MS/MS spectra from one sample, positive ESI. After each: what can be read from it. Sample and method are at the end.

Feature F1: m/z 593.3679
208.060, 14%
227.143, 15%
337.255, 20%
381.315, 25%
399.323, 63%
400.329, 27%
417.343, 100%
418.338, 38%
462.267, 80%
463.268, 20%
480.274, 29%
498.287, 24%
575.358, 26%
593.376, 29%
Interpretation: Candidate ion formulas, none certain: C34H49N4O5+ 0.09. Losses from the precursor: H2O to 575.358. Retention time: 6.3 min.

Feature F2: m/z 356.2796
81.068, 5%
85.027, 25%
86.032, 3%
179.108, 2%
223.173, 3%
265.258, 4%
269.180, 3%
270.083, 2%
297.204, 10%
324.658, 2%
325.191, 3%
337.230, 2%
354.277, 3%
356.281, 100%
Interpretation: Tentative composition C20H38NO4+. Likely class: Fatty Acyls. Retention time: 6.2 min.
Peak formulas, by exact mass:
  356.281 precursor
  297.204 C17H29O4+ (C3H9N lost)
  179.108 C11H15O2+
  85.027 C4H5O2+
  81.068 C6H9+

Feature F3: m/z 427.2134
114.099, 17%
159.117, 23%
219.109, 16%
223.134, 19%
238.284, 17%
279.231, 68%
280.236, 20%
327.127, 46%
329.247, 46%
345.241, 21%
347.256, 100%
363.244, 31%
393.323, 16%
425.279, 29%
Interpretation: Tentative composition C20H36NaO6S+. A better scan would help confirm this. Retention time: 6.3 min.
Peak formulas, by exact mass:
  347.256 C20H36NaO3+ (SO3 lost)
  345.241 C20H34NaO3+ (H2O3S lost)
  329.247 C20H34NaO2+ (H2O4S lost)
  327.127 C14H24NaO5S+
  159.117 C12H15+

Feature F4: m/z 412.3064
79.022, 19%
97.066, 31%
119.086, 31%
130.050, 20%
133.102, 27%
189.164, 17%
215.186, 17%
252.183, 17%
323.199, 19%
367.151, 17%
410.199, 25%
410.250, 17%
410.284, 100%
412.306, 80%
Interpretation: Tentative composition C23H42NO5+. A better scan would help confirm this. Much of the strong signal is not assigned to this ion. Retention time: 6.3 min.

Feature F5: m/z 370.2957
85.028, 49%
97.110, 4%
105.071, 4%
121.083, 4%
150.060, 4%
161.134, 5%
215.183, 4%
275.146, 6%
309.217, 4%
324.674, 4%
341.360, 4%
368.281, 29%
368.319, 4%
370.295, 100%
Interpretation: Tentative composition C21H40NO4+. Retention time: 6.5 min.
Peak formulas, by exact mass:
  370.295 precursor
  161.134 C12H17+
  105.071 C8H9+
  85.028 C4H5O2+

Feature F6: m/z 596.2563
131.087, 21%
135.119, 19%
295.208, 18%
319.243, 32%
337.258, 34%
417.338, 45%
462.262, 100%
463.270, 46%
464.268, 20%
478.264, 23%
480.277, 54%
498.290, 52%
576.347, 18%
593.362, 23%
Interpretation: Tentative composition C26H46NO10S2+. Likely class: Steroids and steroid derivatives. Retention time: 6.3 min.
Chance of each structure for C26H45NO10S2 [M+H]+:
  3-Sulfocholyltaurine, CC(CCC(=O)NCCS(=O)(=O)O)C1CCC2C3C(O)CC4CC(OS(=O)(=O)O)CCC4(C)C3CC(O)C12C, p=19%
  CC(CCC(=O)NCCS(=O)(=O)O)C1CCC2C3C(OS(=O)(=O)O)CC4CC(O)CCC4(C)C3CC(O)C12C, p=6%
  CC(CCC(=O)NCCS(=O)(=O)O)C1CCC2C3C(OS(=O)(=O)O)C(O)C4CC(O)CCC4(C)C3CCC12C, p=4%
  not listed, p=71%
Peak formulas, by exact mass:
  498.290 C26H44NO6S+ (H2O4S lost)
  463.270 C23H43O7S+
  131.087 C7H15S+

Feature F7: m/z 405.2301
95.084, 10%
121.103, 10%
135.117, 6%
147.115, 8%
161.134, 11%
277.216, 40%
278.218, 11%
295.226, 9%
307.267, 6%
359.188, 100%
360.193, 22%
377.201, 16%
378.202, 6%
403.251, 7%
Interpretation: Losses from the precursor: C2H4 to 377.201, C2H6O to 359.188. Fragments with one fitting formula: 135.117 C10H15+. Retention time: 6.3 min.

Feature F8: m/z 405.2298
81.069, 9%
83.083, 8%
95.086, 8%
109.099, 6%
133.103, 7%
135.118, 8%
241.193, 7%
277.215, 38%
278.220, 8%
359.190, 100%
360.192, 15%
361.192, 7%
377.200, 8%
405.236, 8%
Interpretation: Losses from the precursor: C2H6O to 359.190. Fragments with one fitting formula: 135.118 C10H15+, 95.086 C7H11+. Retention time: 6.3 min.

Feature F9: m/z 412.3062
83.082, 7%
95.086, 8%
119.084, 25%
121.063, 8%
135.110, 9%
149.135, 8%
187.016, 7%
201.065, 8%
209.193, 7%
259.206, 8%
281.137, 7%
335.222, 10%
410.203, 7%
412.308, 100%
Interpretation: Tentative composition C23H42NO5+. Retention time: 6.5 min.

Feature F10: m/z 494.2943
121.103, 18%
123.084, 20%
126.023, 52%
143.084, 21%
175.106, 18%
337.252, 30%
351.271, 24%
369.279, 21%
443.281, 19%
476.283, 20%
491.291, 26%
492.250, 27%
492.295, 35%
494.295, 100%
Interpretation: Tentative composition C27H44NO5S+. Retention time: 6.2 min.

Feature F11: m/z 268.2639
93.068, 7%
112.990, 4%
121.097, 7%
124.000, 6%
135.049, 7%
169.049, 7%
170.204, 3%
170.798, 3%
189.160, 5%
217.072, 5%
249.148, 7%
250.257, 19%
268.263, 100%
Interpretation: Tentative composition C17H34NO+. A better scan would help confirm this. Retention time: 6.5 min.

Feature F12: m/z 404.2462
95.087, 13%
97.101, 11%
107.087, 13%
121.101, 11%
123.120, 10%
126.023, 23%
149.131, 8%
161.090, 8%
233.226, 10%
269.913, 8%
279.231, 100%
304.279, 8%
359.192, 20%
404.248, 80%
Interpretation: Tentative composition C20H38NO5S+. Retention time: 6.5 min.
Peak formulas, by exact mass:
  404.248 precursor
  359.192 C18H31O5S+ (C2H7N lost)
  279.231 C18H31O2+
  233.226 C17H29+
  149.131 C11H17+
  126.023 C2H8NO3S+
  121.101 C9H13+
  107.087 C8H11+
  97.101 C7H13+
  95.087 C7H11+

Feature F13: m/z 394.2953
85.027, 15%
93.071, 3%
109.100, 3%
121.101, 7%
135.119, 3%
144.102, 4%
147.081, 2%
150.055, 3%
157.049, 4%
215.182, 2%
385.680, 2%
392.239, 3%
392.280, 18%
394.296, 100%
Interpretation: Tentative composition C23H40NO4+. Retention time: 6.5 min.

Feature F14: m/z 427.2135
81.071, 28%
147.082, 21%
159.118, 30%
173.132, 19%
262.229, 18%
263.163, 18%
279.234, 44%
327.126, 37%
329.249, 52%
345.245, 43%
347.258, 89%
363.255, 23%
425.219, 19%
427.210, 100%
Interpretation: Tentative composition C20H36NaO6S+. A better scan would help confirm this. Retention time: 6.3 min.
Peak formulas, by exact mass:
  427.210 precursor
  347.258 C20H36NaO3+ (SO3 lost)
  327.126 C14H24NaO5S+
  279.234 C18H31O2+
  263.163 C14H24NaO3+
  159.118 C12H15+
  147.082 C10H11O+
  81.071 C6H9+

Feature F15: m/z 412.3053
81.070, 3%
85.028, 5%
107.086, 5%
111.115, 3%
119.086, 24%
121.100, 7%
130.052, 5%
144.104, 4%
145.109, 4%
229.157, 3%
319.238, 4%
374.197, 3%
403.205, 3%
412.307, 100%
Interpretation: Tentative composition C23H42NO5+. A better scan would help confirm this. Retention time: 6.5 min.
Peak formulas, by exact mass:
  412.307 precursor
  121.100 C9H13+
  119.086 C9H11+
  107.086 C8H11+
  85.028 C4H5O2+
  81.070 C6H9+

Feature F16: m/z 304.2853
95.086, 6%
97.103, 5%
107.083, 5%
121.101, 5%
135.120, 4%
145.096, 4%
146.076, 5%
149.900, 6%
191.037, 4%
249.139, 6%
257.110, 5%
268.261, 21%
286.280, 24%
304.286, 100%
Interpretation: Ion formula C17H38NO3+; adduct and structure open. A better scan would help confirm this. Retention time: 6.2 min.

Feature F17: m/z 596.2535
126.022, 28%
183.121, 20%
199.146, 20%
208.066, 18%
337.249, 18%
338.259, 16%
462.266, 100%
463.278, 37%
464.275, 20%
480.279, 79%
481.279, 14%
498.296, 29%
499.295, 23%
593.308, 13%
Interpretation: Tentatively 3-Sulfocholyltaurine, CC(CCC(=O)NCCS(=O)(=O)O)C1CCC2C3C(O)CC4CC(OS(=O)(=O)O)CCC4(C)C3CC(O)C12C or a related isomer (C26H45NO10S2, [M+H]+). Likely class: Steroids and steroid derivatives. Retention time: 6.2 min.
Chance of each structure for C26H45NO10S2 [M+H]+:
  3-Sulfocholyltaurine, CC(CCC(=O)NCCS(=O)(=O)O)C1CCC2C3C(O)CC4CC(OS(=O)(=O)O)CCC4(C)C3CC(O)C12C, p=32%
  CC(CCC(=O)NCCS(=O)(=O)O)C1CCC2C3C(OS(=O)(=O)O)CC4CC(O)CCC4(C)C3CC(O)C12C, p=7%
  CC(CCC(=O)NCCS(=O)(=O)O)C1CCC2C3C(OS(=O)(=O)O)C(O)C4CC(O)CCC4(C)C3CCC12C, p=3%
  not listed, p=58%
Peak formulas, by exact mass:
  337.249 C24H33O+
  199.146 C15H19+
  183.121 C11H19S+
  126.022 C2H8NO3S+

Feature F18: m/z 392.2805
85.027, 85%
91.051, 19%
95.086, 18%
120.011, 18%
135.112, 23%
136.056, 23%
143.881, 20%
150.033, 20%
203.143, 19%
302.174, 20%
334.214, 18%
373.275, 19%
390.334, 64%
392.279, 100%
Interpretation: Tentative composition C23H38NO4+. A better scan would help confirm this. Much of the strong signal is not assigned to this ion. Retention time: 6.5 min.

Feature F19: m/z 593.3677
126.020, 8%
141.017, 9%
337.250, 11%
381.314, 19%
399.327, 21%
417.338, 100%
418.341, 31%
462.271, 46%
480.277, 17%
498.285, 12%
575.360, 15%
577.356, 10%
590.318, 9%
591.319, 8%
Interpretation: Losses from the precursor: H2O to 575.360, C6H8O6 to 417.338. Retention time: 6.3 min.

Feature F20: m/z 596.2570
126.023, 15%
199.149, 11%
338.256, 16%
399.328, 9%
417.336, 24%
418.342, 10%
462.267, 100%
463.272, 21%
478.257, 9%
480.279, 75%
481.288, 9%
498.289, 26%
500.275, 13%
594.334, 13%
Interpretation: Tentative composition C26H46NO10S2+. Likely class: Steroids and steroid derivatives. Retention time: 6.3 min.
Chance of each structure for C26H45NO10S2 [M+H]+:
  3-Sulfocholyltaurine, CC(CCC(=O)NCCS(=O)(=O)O)C1CCC2C3C(O)CC4CC(OS(=O)(=O)O)CCC4(C)C3CC(O)C12C, p=18%
  CC(CCC(=O)NCCS(=O)(=O)O)C1CCC2C3C(OS(=O)(=O)O)CC4CC(O)CCC4(C)C3CC(O)C12C, p=4%
  CC(CCC(=O)NCCS(=O)(=O)O)C1CCC2C3C(OS(=O)(=O)O)C(O)C4CC(O)CCC4(C)C3CCC12C, p=3%
  not listed, p=75%
Peak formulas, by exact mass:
  498.289 C26H44NO6S+ (H2O4S lost)
  338.256 C16H36NO6+
  199.149 C15H19+
  126.023 C2H8NO3S+

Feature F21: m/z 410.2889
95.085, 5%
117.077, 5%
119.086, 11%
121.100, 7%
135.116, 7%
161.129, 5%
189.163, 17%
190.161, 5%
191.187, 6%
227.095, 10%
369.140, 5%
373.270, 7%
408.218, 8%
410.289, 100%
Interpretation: Tentative composition C23H40NO5+. Retention time: 6.2 min.

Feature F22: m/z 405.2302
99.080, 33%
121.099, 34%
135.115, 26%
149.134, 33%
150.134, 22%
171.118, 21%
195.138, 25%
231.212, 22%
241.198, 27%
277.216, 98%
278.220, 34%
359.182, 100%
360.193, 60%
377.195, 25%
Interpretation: Fragments with one fitting formula: 149.134 C11H17+. Retention time: 6.3 min.

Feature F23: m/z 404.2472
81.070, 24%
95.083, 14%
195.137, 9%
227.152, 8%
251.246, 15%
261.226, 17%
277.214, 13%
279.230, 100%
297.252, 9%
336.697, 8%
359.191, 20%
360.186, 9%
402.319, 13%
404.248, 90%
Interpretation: Tentative composition C20H38NO5S+. Likely class: Fatty Acyls. A better scan would help confirm this. Retention time: 6.5 min.
Peak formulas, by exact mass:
  404.248 precursor
  360.186 C17H30NO5S+ (C3H8 lost)
  359.191 C18H31O5S+ (C2H7N lost)
  279.230 C18H31O2+
  277.214 C18H29O2+
  261.226 C15H33OS+
  195.137 C12H19O2+
  81.070 C6H9+

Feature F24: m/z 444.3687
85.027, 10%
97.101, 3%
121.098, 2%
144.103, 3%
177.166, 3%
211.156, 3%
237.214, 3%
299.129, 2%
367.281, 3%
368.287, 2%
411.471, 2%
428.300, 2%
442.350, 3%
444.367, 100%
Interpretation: Ion formula C25H50NO5+; adduct and structure open. A better scan would help confirm this. Retention time: 6.5 min.

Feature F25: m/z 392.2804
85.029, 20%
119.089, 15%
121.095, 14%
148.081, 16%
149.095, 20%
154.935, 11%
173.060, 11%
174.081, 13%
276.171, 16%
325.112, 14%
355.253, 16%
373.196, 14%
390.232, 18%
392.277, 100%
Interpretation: Tentative composition C23H38NO4+. Retention time: 6.1 min.

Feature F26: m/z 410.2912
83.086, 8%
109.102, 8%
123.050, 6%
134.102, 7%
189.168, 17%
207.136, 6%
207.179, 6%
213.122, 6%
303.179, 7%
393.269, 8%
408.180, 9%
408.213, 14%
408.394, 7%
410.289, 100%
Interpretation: Tentative composition C23H40NO5+. A better scan would help confirm this. Retention time: 6.2 min.

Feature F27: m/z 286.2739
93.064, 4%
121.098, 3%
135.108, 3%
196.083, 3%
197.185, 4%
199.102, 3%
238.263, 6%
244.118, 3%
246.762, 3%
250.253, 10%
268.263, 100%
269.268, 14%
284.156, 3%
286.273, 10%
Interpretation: Likely formula C17H35NO2 ([M+H]+, ion C17H36NO2+). A better scan would help confirm this. Retention time: 6.5 min.
Peak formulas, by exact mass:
  286.273 precursor
  268.263 C17H34NO+ (H2O lost)
  250.253 C17H32N+ (2 H2O lost)

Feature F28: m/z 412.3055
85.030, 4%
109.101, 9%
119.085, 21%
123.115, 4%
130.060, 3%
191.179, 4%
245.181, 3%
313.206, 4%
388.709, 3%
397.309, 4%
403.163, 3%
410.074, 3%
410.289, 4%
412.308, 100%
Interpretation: Tentative composition C23H42NO5+. A better scan would help confirm this. Retention time: 6.4 min.

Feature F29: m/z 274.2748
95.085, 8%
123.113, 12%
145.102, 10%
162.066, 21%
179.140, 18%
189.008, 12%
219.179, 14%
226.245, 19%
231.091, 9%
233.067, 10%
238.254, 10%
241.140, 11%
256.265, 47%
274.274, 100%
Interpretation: Tentative composition C16H36NO2+. Retention time: 6.3 min.

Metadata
Sample origin: Mus musculus
Acquired on: maXis
Preparation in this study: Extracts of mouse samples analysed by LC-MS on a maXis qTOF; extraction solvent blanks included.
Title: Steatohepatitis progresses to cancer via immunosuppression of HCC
Tags: HCC, NAFLD, NASH
